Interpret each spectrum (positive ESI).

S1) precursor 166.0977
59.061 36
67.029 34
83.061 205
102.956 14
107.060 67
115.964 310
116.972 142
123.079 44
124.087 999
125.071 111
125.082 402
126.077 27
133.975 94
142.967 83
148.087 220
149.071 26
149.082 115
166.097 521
C8H12N3O+; most likely C8H11N3O as [M+H]+. No structure assigned. RT = 11.7 min.
Candidates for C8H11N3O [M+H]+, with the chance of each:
  9% N-(2,5-dimethylpyrimidin-4-yl)acetamide, CC(=O)Nc1nc(C)ncc1C (in silico)
  4% CC(=O)Nc1cnc(C)nc1C (in silico)
  4% CC(=O)Nc1nc(C)cnc1C (in silico)
  83% something else
Fragment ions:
  166.097 = C8H12N3O+ precursor
  148.087 = C8H10N3+ loss of H2O
  125.071 = C6H9N2O+ loss of C2H3N
  124.087 = C6H10N3+ loss of C2H2O
  107.060 = C6H7N2+ loss of C2H5NO
  83.061 = C4H7N2+ loss of C4H5NO

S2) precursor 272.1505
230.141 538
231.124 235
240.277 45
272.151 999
Tentative composition C14H18N5O+. RT = 11.7 min.
Fragment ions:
  272.151 = C14H18N5O+ precursor
  231.124 = C12H15N4O+ loss of C2H3N
  230.141 = C12H16N5+ loss of C2H2O

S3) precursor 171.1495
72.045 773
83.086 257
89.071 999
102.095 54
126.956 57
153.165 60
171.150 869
C9H19N2O+; most likely C9H18N2O as [M+H]+. No structure assigned. RT = 9.8 min.
Candidates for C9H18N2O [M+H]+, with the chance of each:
  28% 3-Cyclohexyl-1,1-dimethylurea, CN(C)C(=O)NC1CCCCC1
  72% something else
Fragment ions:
  171.150 = C9H19N2O+ precursor
  89.071 = C3H9N2O+ loss of C6H10
  83.086 = C6H11+ loss of C3H8N2O
  72.045 = C3H6NO+ loss of C6H13N

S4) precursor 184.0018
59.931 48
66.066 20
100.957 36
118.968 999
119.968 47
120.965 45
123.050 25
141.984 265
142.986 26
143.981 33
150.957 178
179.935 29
Reads as inorganic or metal-containing ion. RT = 9.4 min

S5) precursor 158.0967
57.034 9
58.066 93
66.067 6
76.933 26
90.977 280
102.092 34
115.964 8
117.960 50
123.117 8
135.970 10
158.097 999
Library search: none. Formula: undetermined. RT = 9.4 min

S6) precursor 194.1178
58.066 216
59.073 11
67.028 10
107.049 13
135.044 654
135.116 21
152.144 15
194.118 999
[M]+ of C11H16NO2; best candidate, uncertain: (4-carboxyphenyl)methyl-trimethylazanium, C[N+](C)(C)Cc1ccc(C(=O)O)cc1. RT = 9.3 min.
Candidates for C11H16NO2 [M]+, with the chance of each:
  58% (4-carboxyphenyl)methyl-trimethylazanium, C[N+](C)(C)Cc1ccc(C(=O)O)cc1
  6% (3-carboxyphenyl)methyl-trimethylazanium, C[N+](C)(C)Cc1cccc(C(=O)O)c1
  36% something else
Fragment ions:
  194.118 = C11H16NO2+ precursor
  135.044 = C8H7O2+ loss of C3H9N
  58.066 = C3H8N+

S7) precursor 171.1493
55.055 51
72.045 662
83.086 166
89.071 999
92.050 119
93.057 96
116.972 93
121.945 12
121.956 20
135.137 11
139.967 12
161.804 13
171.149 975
[M+H]+ of C9H18N2O; best candidate, uncertain: 3-Cyclohexyl-1,1-dimethylurea, CN(C)C(=O)NC1CCCCC1. RT = 9.3 min.
Candidates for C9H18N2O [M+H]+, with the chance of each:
  58% 3-Cyclohexyl-1,1-dimethylurea, CN(C)C(=O)NC1CCCCC1
  42% something else
Fragment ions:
  171.149 = C9H19N2O+ precursor
  92.050 = C6H6N+ loss of C3H13NO
  89.071 = C3H9N2O+ loss of C6H10
  83.086 = C6H11+ loss of C3H8N2O
  72.045 = C3H6NO+ loss of C6H13N
  55.055 = C4H7+

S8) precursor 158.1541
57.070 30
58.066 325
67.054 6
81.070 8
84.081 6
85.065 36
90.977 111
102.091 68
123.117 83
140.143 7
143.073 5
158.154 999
[M+H]+ of C9H19NO, probably 2,2,6,6-Tetramethyl-4-piperidinol, CC1(C)CC(O)CC(C)(C)N1. RT = 11.7 min.
Candidates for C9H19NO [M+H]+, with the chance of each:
  76% 2,2,6,6-Tetramethyl-4-piperidinol, CC1(C)CC(O)CC(C)(C)N1
  24% something else
Fragment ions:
  158.154 = C9H20NO+ precursor
  123.117 = C9H15+ loss of H2O + NH3
  102.091 = C5H12NO+ loss of C4H8
  85.065 = C5H9O+ loss of C4H11N
  58.066 = C3H8N+
  57.070 = C4H9+

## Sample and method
Source: Mus musculus
Mass spectrometer: Q Exactive
This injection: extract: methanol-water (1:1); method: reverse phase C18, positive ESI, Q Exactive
Title: ABX 3D Mouse Plates 1-16
